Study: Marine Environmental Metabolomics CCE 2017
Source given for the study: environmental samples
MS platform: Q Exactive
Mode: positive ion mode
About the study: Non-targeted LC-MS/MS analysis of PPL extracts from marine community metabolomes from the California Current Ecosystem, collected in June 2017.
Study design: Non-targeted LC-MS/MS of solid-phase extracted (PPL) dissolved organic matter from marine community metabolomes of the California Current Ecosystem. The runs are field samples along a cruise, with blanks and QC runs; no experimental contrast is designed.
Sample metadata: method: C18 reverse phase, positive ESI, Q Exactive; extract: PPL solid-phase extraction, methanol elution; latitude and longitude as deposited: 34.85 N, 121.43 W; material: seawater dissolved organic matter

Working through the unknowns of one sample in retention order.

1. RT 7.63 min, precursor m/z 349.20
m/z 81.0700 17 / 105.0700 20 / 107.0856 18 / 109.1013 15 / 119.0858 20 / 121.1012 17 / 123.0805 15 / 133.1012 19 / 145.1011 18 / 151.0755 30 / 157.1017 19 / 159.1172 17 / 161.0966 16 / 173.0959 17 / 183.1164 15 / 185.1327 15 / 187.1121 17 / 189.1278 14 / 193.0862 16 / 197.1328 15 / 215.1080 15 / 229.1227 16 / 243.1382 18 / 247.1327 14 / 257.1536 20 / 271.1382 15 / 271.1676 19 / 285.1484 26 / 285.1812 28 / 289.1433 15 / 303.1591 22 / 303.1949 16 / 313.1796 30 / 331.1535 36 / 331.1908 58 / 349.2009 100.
By mass alone: 123.0805 C8H11O+, 119.0858 C9H11+, 109.1013 C8H13+, 107.0856 C8H11+, 105.0700 C8H9+, 81.0700 C6H9+. No confident formula. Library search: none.

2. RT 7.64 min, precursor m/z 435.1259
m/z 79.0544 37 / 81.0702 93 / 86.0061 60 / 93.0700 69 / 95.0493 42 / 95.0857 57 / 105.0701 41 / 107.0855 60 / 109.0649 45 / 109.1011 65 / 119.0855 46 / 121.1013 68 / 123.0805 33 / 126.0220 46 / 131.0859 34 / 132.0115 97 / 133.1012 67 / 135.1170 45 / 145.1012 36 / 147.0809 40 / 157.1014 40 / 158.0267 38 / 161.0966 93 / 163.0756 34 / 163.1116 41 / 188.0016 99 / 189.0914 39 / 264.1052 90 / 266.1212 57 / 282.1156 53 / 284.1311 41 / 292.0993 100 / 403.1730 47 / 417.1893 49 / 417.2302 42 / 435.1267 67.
By mass alone: 135.1170 C10H15+, 119.0855 C9H11+, 109.1011 C8H13+, 109.0649 C7H9O+, 107.0855 C8H11+, 95.0857 C7H11+, 93.0700 C7H9+, 81.0702 C6H9+. No confident formula. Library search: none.

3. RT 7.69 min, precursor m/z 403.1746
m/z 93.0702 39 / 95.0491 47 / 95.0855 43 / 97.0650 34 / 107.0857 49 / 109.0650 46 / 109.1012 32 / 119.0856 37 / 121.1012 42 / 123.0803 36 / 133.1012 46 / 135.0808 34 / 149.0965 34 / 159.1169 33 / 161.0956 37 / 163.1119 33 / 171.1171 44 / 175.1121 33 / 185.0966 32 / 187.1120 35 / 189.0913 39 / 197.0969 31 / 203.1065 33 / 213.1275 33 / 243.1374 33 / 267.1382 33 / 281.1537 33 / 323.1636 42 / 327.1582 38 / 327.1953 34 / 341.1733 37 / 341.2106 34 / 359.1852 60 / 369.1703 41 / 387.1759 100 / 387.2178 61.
By mass alone: 171.1171 C13H15+, 123.0803 C8H11O+, 119.0856 C9H11+, 109.0650 C7H9O+, 107.0857 C8H11+, 95.0855 C7H11+, 95.0491 C6H7O+, 93.0702 C7H9+. No confident formula. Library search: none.

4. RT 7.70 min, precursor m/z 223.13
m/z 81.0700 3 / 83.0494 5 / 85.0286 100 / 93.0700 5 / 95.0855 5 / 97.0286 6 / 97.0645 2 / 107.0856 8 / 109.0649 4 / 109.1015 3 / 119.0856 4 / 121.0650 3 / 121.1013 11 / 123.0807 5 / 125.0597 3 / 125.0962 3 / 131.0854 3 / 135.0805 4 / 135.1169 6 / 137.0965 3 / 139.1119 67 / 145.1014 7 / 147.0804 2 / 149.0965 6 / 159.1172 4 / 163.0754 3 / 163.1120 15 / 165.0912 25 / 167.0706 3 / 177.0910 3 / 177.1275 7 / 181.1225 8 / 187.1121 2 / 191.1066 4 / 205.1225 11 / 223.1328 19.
By mass alone: 165.0912 C10H13O2+, 149.0965 C10H13O+, 139.1119 C9H15O+, 85.0286 C4H5O2+. No confident formula. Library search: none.

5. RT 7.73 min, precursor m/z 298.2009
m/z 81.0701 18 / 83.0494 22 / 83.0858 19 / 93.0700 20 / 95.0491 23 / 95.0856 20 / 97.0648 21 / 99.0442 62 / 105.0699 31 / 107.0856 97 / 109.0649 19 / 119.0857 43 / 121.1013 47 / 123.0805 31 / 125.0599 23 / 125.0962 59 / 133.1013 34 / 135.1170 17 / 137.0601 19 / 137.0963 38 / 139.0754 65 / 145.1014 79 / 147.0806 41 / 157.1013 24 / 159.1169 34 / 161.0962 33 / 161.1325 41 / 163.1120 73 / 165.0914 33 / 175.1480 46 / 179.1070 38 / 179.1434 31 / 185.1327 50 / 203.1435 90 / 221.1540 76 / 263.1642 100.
By mass alone: 165.0914 C10H13O2+, 163.1120 C11H15O+, 161.1325 C12H17+, 137.0963 C9H13O+, 125.0962 C8H13O+, 119.0857 C9H11+, 107.0856 C8H11+, 99.0442 C5H7O2+. No confident formula. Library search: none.

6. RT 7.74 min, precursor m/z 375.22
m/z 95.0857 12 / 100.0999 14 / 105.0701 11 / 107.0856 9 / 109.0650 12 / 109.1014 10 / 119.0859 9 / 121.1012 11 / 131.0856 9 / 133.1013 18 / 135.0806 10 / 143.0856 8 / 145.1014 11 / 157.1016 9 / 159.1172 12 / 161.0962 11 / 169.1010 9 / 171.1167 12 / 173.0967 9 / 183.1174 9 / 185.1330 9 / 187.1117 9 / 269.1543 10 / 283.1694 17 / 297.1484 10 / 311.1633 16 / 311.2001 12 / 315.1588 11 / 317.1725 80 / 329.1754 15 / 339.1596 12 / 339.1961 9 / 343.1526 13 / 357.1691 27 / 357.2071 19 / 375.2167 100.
By mass alone: 171.1167 C13H15+, 135.0806 C9H11O+, 119.0859 C9H11+, 109.1014 C8H13+, 109.0650 C7H9O+, 107.0856 C8H11+, 105.0701 C8H9+, 95.0857 C7H11+. No confident formula. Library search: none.

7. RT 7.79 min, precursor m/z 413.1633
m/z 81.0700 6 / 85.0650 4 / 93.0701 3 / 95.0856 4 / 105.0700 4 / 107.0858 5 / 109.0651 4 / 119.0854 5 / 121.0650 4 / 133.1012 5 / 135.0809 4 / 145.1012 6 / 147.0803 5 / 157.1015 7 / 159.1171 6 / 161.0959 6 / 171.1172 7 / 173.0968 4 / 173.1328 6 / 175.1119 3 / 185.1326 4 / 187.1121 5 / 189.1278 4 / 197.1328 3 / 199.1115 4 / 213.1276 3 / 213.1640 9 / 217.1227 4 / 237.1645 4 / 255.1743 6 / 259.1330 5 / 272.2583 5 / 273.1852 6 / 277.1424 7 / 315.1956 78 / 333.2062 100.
By mass alone: 173.1328 C13H17+, 171.1172 C13H15+, 119.0854 C9H11+, 107.0858 C8H11+, 81.0700 C6H9+. No confident formula. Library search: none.

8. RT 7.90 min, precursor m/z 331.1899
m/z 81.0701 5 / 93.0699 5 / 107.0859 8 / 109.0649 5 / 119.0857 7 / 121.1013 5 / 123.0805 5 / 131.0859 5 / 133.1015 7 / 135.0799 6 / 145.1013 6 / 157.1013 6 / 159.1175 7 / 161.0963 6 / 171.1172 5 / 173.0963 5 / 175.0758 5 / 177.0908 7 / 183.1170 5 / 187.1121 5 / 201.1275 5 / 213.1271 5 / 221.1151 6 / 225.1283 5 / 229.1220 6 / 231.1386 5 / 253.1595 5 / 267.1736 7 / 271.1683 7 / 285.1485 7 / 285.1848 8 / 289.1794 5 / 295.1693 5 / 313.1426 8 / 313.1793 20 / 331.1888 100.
By mass alone: 171.1172 C13H15+, 131.0859 C10H11+, 123.0805 C8H11O+, 119.0857 C9H11+, 109.0649 C7H9O+, 107.0859 C8H11+, 93.0699 C7H9+, 81.0701 C6H9+. No confident formula. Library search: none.

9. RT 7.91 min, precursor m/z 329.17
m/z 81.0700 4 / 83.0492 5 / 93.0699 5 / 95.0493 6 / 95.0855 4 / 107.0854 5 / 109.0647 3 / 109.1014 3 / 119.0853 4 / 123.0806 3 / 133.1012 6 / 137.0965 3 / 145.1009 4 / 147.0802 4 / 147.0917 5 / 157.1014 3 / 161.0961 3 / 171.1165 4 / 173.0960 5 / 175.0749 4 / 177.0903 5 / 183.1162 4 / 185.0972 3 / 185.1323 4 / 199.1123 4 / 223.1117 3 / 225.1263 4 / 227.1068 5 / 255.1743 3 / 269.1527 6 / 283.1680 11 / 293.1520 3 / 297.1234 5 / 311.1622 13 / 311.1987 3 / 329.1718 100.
By mass alone: 147.0917 C9H11N2+, 119.0853 C9H11+, 107.0854 C8H11+, 95.0855 C7H11+, 95.0493 C6H7O+, 93.0699 C7H9+, 83.0492 C5H7O+, 81.0700 C6H9+. No confident formula. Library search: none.

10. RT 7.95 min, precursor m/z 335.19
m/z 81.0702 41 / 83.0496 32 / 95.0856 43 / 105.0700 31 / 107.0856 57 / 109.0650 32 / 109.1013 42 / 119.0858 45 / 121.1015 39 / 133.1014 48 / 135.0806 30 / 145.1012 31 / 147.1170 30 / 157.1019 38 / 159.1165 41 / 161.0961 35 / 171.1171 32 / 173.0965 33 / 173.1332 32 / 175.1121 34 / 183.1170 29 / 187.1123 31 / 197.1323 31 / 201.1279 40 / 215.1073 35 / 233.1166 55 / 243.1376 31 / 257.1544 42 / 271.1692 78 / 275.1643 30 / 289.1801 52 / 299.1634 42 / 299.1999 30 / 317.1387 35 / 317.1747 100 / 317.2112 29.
Likely calcium adduct ion: CaC18H31O3+. Estimated probability 0.53.

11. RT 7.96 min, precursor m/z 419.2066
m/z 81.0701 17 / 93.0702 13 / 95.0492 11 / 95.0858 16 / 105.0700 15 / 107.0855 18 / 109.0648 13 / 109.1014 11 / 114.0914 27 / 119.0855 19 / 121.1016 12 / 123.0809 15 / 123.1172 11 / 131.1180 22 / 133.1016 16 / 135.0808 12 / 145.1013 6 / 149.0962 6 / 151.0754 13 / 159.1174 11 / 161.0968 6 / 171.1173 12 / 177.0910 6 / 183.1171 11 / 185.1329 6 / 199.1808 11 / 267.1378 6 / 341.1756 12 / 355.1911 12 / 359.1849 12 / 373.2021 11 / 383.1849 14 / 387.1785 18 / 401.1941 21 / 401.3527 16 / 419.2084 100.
By mass alone: 131.1180 C6H15N2O+, 123.0809 C8H11O+, 119.0855 C9H11+, 114.0914 C6H12NO+, 107.0855 C8H11+, 105.0700 C8H9+, 95.0858 C7H11+, 81.0701 C6H9+. No confident formula. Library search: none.

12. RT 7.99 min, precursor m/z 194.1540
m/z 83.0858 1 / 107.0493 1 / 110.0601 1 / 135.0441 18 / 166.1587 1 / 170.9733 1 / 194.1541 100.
By mass alone: 107.0493 C7H7O+, 83.0858 C6H11+. No confident formula. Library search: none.

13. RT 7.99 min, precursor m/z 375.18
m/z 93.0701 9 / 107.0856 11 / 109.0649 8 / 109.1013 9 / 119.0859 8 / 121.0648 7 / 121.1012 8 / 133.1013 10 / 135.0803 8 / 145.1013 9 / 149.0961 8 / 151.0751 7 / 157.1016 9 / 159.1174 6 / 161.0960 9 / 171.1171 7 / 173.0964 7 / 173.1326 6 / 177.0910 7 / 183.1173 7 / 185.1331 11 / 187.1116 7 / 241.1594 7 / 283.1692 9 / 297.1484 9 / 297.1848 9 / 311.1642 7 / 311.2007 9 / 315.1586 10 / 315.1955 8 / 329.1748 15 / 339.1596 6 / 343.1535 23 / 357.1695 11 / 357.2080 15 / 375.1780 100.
By mass alone: 149.0961 C10H13O+, 135.0803 C9H11O+, 121.0648 C8H9O+, 119.0859 C9H11+, 109.1013 C8H13+, 109.0649 C7H9O+, 107.0856 C8H11+, 93.0701 C7H9+. No confident formula. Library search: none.

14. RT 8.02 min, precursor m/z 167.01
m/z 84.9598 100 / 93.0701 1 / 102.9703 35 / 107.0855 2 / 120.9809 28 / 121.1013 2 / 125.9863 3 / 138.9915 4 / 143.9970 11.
Likely calcium adduct ion: CaC3H8N2O2Na+. Estimated probability 0.86.

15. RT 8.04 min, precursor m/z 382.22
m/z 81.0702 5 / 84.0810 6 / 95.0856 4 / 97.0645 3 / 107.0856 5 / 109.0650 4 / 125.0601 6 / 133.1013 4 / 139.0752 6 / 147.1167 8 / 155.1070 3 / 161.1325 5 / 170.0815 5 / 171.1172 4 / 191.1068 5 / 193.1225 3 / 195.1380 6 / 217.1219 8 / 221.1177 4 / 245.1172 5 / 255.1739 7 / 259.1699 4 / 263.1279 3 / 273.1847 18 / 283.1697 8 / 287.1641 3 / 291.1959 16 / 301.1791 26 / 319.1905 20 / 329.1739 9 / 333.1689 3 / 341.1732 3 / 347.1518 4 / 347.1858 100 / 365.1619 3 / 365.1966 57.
By mass alone: 170.0815 C8H12NO3+, 147.1167 C11H15+, 125.0601 C7H9O2+, 84.0810 C5H10N+, 81.0702 C6H9+. No confident formula. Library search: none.

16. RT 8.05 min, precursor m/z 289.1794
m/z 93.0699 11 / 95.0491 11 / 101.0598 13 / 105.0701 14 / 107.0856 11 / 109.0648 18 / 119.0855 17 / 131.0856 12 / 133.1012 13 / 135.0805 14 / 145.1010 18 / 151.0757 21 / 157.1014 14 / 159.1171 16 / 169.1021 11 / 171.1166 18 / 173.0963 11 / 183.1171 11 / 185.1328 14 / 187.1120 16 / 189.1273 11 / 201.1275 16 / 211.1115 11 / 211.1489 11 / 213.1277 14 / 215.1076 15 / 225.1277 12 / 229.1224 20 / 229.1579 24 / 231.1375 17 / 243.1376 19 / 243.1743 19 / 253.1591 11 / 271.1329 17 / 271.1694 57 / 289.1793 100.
By mass alone: 171.1166 C13H15+, 151.0757 C9H11O2+, 135.0805 C9H11O+, 131.0856 C10H11+, 119.0855 C9H11+, 109.0648 C7H9O+, 105.0701 C8H9+, 101.0598 C5H9O2+. No confident formula. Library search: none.
